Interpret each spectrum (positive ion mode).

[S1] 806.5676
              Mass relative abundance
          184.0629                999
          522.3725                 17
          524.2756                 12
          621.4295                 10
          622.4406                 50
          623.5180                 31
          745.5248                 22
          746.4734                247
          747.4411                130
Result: Best ion formula, uncertain: C46H81NO8P+. This scan alone may not settle the call. Some main peaks are unassigned, so the spectrum may be mixed. Eluted at 1055 s.

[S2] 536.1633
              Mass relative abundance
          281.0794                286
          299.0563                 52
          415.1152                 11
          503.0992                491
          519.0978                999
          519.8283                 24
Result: Likely siloxane background ion. This scan alone may not settle the call. Eluted at 1107 s.

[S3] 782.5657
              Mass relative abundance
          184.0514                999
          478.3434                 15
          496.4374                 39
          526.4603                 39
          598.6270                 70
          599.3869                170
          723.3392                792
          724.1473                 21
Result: Best ion formula, uncertain: C44H81NO8P+. Eluted at 1126 s.
Annotated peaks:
  598.6270: C42H80N+

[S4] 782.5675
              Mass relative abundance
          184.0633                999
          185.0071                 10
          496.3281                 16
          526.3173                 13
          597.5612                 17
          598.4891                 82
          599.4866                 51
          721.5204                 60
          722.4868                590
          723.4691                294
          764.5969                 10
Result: Best ion formula, uncertain: C44H81NO8P+. Eluted at 1147 s.

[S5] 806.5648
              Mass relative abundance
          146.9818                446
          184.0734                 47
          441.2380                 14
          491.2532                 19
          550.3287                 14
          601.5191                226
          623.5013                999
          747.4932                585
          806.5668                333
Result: Probably PC 36:3, C44H82NO8P, as [M+Na]+. Eluted at 1156 s.
Annotated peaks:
  146.9818: C2H5NaO4P+
  601.5191: C39H69O4+
  747.4932: C41H73NaO8P+ loss of C3H9N
  806.5668: precursor

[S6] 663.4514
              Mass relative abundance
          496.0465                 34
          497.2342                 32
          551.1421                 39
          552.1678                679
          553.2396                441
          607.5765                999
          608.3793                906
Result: The ion is C42H64O4P+. This scan alone may not settle the call. Some main peaks are unassigned, so the spectrum may be mixed. Eluted at 1250 s.

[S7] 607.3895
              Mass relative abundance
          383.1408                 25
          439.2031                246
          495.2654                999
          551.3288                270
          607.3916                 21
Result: Likely formula C38H55O4P ([M+H]+, ion C38H56O4P+). Eluted at 1252 s.
Annotated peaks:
  439.2031: C26H32O4P+
  495.2654: C30H40O4P+
  551.3288: C34H48O4P+ loss of C4H8
  607.3916: precursor
Candidates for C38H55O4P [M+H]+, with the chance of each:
  CC(C)(C)c1ccc(OP(=O)(Oc2ccc(C(C)(C)C)cc2C(C)(C)C)Oc2ccc(C(C)(C)C)cc2C(C)(C)C)cc1 (in silico) 16%
  (2-tert-butylphenyl) bis(2,4-ditert-butylphenyl) phosphate, CC(C)(C)c1ccc(OP(=O)(Oc2ccccc2C(C)(C)C)Oc2ccc(C(C)(C)C)cc2C(C)(C)C)c(C(C)(C)C)c1 4%
  none of these 80%

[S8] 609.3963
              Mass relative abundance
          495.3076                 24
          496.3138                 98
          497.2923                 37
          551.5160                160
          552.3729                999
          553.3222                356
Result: Likely formula C38H55O4P ([M+H]+, ion C38H56O4P+). The selected precursor is its M+2 isotope peak. Eluted at 1258 s.

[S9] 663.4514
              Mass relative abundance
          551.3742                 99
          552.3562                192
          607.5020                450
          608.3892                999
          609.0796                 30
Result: The ion is C42H64O4P+. This scan alone may not settle the call. Some main peaks are unassigned, so the spectrum may be mixed. Eluted at 1260 s.

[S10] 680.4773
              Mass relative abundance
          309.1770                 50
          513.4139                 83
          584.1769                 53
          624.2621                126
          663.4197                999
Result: Best ion formula, uncertain: C42H67NO4P+. Another ion of the same compound would help confirm this. Some main peaks are unassigned, so the spectrum may be mixed. Eluted at 1262 s.

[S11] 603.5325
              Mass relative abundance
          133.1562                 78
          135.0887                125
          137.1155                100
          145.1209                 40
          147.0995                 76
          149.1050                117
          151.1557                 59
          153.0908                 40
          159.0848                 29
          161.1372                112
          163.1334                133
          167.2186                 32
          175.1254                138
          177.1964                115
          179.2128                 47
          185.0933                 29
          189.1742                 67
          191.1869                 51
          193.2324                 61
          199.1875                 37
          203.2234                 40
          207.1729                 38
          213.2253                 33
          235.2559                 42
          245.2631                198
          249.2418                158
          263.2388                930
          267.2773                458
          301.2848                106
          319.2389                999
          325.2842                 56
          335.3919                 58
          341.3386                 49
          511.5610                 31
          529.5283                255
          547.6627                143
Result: Best ion formula, uncertain: C39H71O4+. Eluted at 1264 s.

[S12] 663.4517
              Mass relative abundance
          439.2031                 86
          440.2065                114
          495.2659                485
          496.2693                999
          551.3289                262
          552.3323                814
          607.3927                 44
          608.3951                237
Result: [M+H]+ of C42H63O4P, probably Tris(2,4-di-tert-butylphenyl)phosphate, CC(C)(C)c1ccc(OP(=O)(Oc2ccc(C(C)(C)C)cc2C(C)(C)C)Oc2ccc(C(C)(C)C)cc2C(C)(C)C)c(C(C)(C)C)c1. Eluted at 1270 s.

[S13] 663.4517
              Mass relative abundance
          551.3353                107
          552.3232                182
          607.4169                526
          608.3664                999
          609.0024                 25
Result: The ion is C42H64O4P+. This scan alone may not settle the call. Some main peaks are unassigned, so the spectrum may be mixed. Eluted at 1270 s.

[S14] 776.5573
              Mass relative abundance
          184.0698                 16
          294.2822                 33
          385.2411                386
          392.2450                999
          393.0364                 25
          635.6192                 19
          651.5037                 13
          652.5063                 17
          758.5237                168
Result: Best ion formula, uncertain: C45H79NO7P+. This scan alone may not settle the call. Eluted at 1276 s.

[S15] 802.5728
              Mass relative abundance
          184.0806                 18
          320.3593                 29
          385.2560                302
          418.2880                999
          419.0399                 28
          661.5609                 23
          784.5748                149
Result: The ion is C47H81NO7P+. Class: Glycerophospholipids. This scan alone may not settle the call. Eluted at 1278 s.

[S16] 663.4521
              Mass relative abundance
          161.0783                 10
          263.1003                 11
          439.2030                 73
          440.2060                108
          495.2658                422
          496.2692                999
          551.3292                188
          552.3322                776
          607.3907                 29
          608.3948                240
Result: [M+H]+ of C42H63O4P, probably Tris(2,4-di-tert-butylphenyl)phosphate, CC(C)(C)c1ccc(OP(=O)(Oc2ccc(C(C)(C)C)cc2C(C)(C)C)Oc2ccc(C(C)(C)C)cc2C(C)(C)C)c(C(C)(C)C)c1. Eluted at 1279 s.

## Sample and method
Species: Homo sapiens
Study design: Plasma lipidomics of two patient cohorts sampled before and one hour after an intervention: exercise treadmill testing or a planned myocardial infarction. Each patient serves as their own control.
Sample: extract: modified Folch chloroform/methanol; material: plasma; method: LC-MS positive mode, Orbitrap Velos, CSH column
Title: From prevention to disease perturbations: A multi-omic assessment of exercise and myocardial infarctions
